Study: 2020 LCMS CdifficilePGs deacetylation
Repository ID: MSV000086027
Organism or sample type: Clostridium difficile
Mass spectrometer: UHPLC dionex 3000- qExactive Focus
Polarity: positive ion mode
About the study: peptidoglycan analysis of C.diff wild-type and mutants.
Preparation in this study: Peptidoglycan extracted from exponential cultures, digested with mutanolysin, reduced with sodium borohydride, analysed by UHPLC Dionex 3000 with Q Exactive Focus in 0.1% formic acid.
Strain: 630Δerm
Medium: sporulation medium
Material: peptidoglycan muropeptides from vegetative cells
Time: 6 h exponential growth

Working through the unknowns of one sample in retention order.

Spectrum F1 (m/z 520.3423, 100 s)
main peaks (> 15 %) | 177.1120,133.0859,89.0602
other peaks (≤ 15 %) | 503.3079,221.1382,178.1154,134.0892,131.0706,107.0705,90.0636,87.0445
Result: Small ions: 89.0602 C4H9O2+, 87.0445 C4H7O2+. Often a marker: 89.0602 (polyethylene glycol unit); isomers are possible. Tentative formulas, best first: C28H46N3O6+ (score 0.44, explains 78%); C26H51NO7P+ (score 0.15, explains 76%). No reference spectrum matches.

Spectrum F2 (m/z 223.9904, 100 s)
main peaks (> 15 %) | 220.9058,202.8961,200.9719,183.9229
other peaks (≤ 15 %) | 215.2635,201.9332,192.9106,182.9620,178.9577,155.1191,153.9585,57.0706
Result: Likely inorganic or metal-containing ion. Estimated probability 0.65.

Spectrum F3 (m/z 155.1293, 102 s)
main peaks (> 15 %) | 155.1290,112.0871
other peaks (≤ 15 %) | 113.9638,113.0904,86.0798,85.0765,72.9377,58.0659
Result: Small ions: 112.0871 C5H10N3+, 85.0765 C4H9N2+, 58.0659 C3H8N+. No formula scored well. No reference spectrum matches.

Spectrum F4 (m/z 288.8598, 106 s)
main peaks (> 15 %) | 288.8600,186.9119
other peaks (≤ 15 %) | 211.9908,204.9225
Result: Likely inorganic or metal-containing ion. Estimated probability 0.65.

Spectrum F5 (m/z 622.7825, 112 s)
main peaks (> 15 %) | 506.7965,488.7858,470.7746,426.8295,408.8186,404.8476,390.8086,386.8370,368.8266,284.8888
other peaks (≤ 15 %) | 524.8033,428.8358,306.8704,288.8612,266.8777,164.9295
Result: Likely inorganic or metal-containing ion. Estimated probability 0.80.

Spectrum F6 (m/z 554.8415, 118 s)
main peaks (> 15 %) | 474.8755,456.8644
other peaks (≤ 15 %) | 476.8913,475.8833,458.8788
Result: Likely inorganic or metal-containing ion. Estimated probability 0.80.

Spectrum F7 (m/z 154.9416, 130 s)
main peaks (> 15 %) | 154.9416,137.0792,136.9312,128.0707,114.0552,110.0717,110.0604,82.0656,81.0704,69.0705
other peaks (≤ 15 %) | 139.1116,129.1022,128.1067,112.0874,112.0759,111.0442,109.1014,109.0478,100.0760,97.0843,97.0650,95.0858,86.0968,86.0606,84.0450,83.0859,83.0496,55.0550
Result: Precursor loses H2O to 136.9312. No formula scored well. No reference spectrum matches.

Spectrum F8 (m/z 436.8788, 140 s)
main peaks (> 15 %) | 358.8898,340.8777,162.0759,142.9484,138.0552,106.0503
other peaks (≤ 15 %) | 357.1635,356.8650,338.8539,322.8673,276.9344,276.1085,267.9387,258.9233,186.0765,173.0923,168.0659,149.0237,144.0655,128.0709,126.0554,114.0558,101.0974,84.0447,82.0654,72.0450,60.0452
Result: Likely inorganic or metal-containing ion. Estimated probability 0.80.
